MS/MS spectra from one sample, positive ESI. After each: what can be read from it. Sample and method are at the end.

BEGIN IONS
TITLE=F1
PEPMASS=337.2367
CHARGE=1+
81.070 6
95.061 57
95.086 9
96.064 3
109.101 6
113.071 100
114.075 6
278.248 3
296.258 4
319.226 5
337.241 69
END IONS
Small ions: 113.071 C5H9N2O+, 109.101 C8H13+, 95.086 C7H11+, 95.061 C5H7N2+, 81.070 C6H9+. Retention 4.5 min.

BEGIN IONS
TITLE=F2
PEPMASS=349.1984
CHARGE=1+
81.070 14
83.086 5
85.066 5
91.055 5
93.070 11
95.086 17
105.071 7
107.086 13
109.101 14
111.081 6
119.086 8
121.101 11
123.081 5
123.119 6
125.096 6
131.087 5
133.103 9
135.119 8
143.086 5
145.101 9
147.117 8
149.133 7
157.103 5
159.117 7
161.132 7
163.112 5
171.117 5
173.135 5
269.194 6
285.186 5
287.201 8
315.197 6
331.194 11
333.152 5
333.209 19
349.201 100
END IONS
Ion C18H30NaO5+, likely [M+Na]+ of C18H30O5; structure open. Class: Fatty Acyls. A better scan would help confirm this. Estimated probability 0.85. Retention 4.5 min.
Assigned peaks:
  81.070: C6H9+
  83.086: C6H11+
  91.055: C7H7+
  93.070: C7H9+
  95.086: C7H11+
  107.086: C8H11+
  109.101: C8H13+
  111.081: C7H11O+
  119.086: C9H11+
  123.081: C8H11O+
  125.096: C8H13O+
  143.086: C11H11+
  149.133: C11H17+
  161.132: C12H17+ loss of C6H13NaO5
  163.112: C11H15O+ loss of C7H15NaO4
  171.117: C13H15+ loss of C5H15NaO5
  349.201: precursor

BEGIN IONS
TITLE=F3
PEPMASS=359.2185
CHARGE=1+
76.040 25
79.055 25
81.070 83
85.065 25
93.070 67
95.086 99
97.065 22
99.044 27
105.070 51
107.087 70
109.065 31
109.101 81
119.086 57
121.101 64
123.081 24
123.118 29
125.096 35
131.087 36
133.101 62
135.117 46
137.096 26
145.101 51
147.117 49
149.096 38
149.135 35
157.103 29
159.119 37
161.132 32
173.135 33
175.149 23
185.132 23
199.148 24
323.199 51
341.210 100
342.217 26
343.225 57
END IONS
Neutral losses: H2O to 341.210, 2 H2O to 323.199. Small ions: 161.132 C12H17+, 119.086 C9H11+, 109.101 C8H13+, 105.070 C8H9+, 95.086 C7H11+, 93.070 C7H9+, 85.065 C5H9O+, 81.070 C6H9+, 79.055 C6H7+, 76.040 C2H6NO2+. Retention 4.4 min.

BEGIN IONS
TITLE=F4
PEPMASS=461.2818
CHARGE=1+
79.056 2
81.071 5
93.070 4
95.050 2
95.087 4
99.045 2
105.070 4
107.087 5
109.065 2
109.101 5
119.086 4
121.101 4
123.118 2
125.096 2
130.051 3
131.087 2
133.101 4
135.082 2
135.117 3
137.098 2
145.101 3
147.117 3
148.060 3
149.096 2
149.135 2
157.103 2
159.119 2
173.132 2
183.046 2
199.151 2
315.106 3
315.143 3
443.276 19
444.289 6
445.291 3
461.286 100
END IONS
Small ions: 173.132 C13H17+, 119.086 C9H11+, 109.101 C8H13+, 109.065 C7H9O+, 105.070 C8H9+, 99.045 C5H7O2+, 93.070 C7H9+, 81.071 C6H9+. Retention 4.4 min.

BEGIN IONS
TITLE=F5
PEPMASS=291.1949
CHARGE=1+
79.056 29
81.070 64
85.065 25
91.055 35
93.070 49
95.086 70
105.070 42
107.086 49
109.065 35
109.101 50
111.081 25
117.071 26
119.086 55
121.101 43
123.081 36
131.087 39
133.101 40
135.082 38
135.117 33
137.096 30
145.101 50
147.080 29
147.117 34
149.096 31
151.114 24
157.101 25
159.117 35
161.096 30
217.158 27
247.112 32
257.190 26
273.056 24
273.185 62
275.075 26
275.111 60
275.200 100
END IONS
Neutral losses: H2O to 273.185. Candidate ion formulas, none certain: C18H27O3+ (score 0.90, explains 85%). Under C18H27O3+: main product ions: 273.185 C18H25O2+, 217.158 C15H21O+, 161.096 C11H13O+, 157.101 C12H13+, 149.096 C10H13O+, 147.080 C10H11O+, 137.096 C9H13O+, 123.081 C8H11O+, 119.086 C9H11+, 111.081 C7H11O+, 109.101 C8H13+, 109.065 C7H9O+, 107.086 C8H11+, 105.070 C8H9+, 95.086 C7H11+, 93.070 C7H9+, 91.055 C7H7+, 85.065 C5H9O+, 81.070 C6H9+. Retention 4.3 min.

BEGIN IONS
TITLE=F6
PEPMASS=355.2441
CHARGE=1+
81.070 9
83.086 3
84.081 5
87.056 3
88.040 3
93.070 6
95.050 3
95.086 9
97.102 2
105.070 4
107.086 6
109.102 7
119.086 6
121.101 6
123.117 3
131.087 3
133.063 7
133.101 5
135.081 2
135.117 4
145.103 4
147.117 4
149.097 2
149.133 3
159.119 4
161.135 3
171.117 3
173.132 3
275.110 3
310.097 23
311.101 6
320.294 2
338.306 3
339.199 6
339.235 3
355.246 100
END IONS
Small ions: 173.132 C13H17+, 171.117 C13H15+, 149.133 C11H17+, 123.117 C9H15+, 119.086 C9H11+, 109.102 C8H13+, 107.086 C8H11+, 105.070 C8H9+, 97.102 C7H13+, 95.086 C7H11+, 93.070 C7H9+, 88.040 C3H6NO2+, 87.056 C3H7N2O+, 84.081 C5H10N+, 83.086 C6H11+, 81.070 C6H9+. Possible markers: 84.081 (lysine or pipecolate immonium). Retention 4.4 min.

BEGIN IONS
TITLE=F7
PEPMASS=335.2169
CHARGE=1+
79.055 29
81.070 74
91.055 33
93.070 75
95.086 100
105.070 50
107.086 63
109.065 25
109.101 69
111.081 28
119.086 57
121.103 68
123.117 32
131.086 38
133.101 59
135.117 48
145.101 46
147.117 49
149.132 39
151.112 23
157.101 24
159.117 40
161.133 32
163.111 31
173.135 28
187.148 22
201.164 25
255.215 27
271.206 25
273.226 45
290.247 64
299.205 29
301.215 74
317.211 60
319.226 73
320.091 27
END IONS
Small ions: 161.133 C12H17+, 157.101 C12H13+, 149.132 C11H17+, 131.086 C10H11+, 123.117 C9H15+, 119.086 C9H11+, 109.101 C8H13+, 107.086 C8H11+, 105.070 C8H9+, 95.086 C7H11+, 93.070 C7H9+, 91.055 C7H7+, 81.070 C6H9+, 79.055 C6H7+. Possible markers: 91.055 (benzyl or tropylium). Retention 4.4 min.

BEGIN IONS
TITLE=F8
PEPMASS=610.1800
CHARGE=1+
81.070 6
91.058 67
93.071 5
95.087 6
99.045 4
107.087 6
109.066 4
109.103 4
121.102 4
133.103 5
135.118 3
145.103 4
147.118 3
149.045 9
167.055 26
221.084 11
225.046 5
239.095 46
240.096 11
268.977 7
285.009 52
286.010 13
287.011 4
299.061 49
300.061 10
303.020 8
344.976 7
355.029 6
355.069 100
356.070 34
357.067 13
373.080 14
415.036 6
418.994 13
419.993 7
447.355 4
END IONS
Reads as siloxane background ion. Estimated probability 0.95. Retention 4.5 min.

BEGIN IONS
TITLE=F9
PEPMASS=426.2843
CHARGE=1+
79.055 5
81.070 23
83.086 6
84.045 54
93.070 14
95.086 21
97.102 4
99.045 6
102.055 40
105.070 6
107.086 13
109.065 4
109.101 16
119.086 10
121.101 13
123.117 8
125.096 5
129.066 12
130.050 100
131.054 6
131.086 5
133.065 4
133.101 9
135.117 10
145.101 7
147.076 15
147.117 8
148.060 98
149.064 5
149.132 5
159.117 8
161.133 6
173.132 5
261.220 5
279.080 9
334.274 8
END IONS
Ion C23H40NO6+, likely [M+H]+ of C23H39NO6; structure open. Estimated probability 0.82. Retention 4.6 min.
Assigned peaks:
  79.055: C6H7+
  81.070: C6H9+
  83.086: C6H11+
  84.045: C4H6NO+
  93.070: C7H9+
  95.086: C7H11+
  97.102: C7H13+
  99.045: C5H7O2+
  102.055: C4H8NO2+
  105.070: C8H9+
  107.086: C8H11+
  109.065: C7H9O+
  109.101: C8H13+
  119.086: C9H11+
  123.117: C9H15+
  125.096: C8H13O+
  130.050: C5H8NO3+
  131.086: C10H11+
  148.060: C5H10NO4+
  149.132: C11H17+
  161.133: C12H17+
  173.132: C13H17+
  261.220: C18H29O+ loss of C5H11NO5
  334.274: C21H36NO2+ loss of C2H4O4

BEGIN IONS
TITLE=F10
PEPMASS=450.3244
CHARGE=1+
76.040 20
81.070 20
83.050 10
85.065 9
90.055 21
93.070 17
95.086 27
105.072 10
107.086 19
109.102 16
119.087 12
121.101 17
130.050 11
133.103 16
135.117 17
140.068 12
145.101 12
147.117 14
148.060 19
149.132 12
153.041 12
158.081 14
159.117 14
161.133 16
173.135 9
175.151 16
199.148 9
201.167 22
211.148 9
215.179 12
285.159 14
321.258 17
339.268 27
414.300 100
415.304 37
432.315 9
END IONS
Small ions: 161.133 C12H17+, 149.132 C11H17+, 130.050 C5H8NO3+, 109.102 C8H13+, 107.086 C8H11+, 95.086 C7H11+, 93.070 C7H9+, 90.055 C3H8NO2+, 85.065 C5H9O+, 83.050 C5H7O+, 81.070 C6H9+, 76.040 C2H6NO2+. Retention 4.4 min.

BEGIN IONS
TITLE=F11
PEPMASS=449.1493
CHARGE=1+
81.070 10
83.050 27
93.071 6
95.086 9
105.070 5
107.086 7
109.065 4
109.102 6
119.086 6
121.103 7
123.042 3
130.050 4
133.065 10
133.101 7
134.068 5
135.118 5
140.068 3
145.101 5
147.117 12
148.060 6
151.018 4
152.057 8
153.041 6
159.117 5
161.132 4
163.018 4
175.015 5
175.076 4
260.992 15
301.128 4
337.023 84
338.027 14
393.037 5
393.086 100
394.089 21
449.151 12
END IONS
Tentatively CC(C)(C)c1ccc(OP2(=O)OCC3(COP(=O)(O)OC3)CO2)c(C(C)(C)C)c1 (C19H30O8P2, [M+H]+). Estimated probability 0.51. Retention 4.3 min.
Assigned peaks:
  81.070: C6H9+
  83.050: C5H7O+
  95.086: C7H11+
  105.070: C8H9+
  107.086: C8H11+
  109.102: C8H13+
  119.086: C9H11+
  133.065: C9H9O+
  161.132: C12H17+
  175.015: C6H8O4P+
  260.992: C5H11O8P2+ loss of C14H20
  337.023: C11H15O8P2+ loss of C8H16
  393.086: C15H23O8P2+ loss of C4H8
  449.151: precursor
Ranked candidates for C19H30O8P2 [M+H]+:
  CC(C)(C)c1ccc(OP2(=O)OCC3(COP(=O)(O)OC3)CO2)c(C(C)(C)C)c1 0.51
  other 0.49

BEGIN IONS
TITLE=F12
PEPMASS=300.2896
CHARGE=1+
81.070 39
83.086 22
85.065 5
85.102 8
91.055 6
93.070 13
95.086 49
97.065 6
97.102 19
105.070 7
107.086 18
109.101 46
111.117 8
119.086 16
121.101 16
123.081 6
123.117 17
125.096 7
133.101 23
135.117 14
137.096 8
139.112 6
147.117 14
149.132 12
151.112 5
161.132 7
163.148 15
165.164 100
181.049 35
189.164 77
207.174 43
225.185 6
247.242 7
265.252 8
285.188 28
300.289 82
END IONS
Tentative composition C18H38NO2+. Estimated probability 0.53. Retention 4.5 min.
Assigned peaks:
  81.070: C6H9+
  83.086: C6H11+
  85.065: C5H9O+
  85.102: C6H13+
  91.055: C7H7+
  93.070: C7H9+
  95.086: C7H11+
  97.065: C6H9O+
  97.102: C7H13+
  105.070: C8H9+ loss of C10H29NO2
  107.086: C8H11+ loss of C10H27NO2
  109.101: C8H13+ loss of C10H25NO2
  111.117: C8H15+ loss of C10H23NO2
  119.086: C9H11+ loss of C9H27NO2
  123.081: C8H11O+ loss of C10H27NO
  123.117: C9H15+ loss of C9H23NO2
  125.096: C8H13O+ loss of C10H25NO
  137.096: C9H13O+ loss of C9H25NO
  139.112: C9H15O+ loss of C9H23NO
  149.132: C11H17+ loss of C7H21NO2
  151.112: C10H15O+ loss of C8H23NO
  161.132: C12H17+ loss of C6H21NO2
  163.148: C12H19+ loss of C6H19NO2
  247.242: C18H31+ loss of 2 H2O + NH3
  265.252: C18H33O+ loss of H2O + NH3
  300.289: precursor

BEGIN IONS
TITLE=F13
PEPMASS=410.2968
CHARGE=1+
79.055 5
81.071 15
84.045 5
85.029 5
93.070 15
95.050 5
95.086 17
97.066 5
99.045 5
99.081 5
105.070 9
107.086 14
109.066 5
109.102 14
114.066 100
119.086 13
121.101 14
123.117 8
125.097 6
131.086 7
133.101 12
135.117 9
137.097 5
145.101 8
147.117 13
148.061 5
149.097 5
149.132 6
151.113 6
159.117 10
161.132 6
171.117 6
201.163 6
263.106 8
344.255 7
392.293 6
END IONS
Small ions: 171.117 C13H15+, 161.132 C12H17+, 151.113 C10H15O+, 149.132 C11H17+, 131.086 C10H11+, 125.097 C8H13O+, 123.117 C9H15+, 119.086 C9H11+, 109.102 C8H13+, 109.066 C7H9O+, 107.086 C8H11+, 105.070 C8H9+, 99.045 C5H7O2+, 97.066 C6H9O+, 95.086 C7H11+, 93.070 C7H9+, 81.071 C6H9+, 79.055 C6H7+. Retention 4.4 min.

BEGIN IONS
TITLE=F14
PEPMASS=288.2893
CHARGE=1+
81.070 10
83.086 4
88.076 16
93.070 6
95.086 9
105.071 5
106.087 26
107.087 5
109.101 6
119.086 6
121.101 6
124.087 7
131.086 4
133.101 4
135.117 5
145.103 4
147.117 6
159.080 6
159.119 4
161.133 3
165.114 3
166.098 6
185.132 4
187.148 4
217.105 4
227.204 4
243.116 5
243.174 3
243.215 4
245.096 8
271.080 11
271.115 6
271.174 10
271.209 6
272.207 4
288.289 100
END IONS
Tentative composition C17H38NO2+. Retention 4.5 min.

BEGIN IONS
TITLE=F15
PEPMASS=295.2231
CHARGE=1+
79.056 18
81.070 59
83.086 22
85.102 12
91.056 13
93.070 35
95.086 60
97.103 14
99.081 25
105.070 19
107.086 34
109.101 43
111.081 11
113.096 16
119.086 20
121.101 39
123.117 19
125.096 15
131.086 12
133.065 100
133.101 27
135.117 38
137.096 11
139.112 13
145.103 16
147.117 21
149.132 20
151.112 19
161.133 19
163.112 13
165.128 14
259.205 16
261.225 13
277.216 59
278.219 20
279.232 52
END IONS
Small ions: 95.086 C7H11+, 93.070 C7H9+, 85.102 C6H13+, 83.086 C6H11+, 81.070 C6H9+. Candidate ion formulas, none certain: C13H31N2O5+ (score 0.10, explains 87%). Retention 4.4 min.

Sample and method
Species named by the depositors: Homo sapiens
Acquired on: Q Exactive
Preparation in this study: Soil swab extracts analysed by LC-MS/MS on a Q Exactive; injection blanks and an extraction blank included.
Material: soil beneath corpse left hip
Treatment: corpse decomposition
Time: 10 days since placement
Health: post rupture
Setting: pine forest
Data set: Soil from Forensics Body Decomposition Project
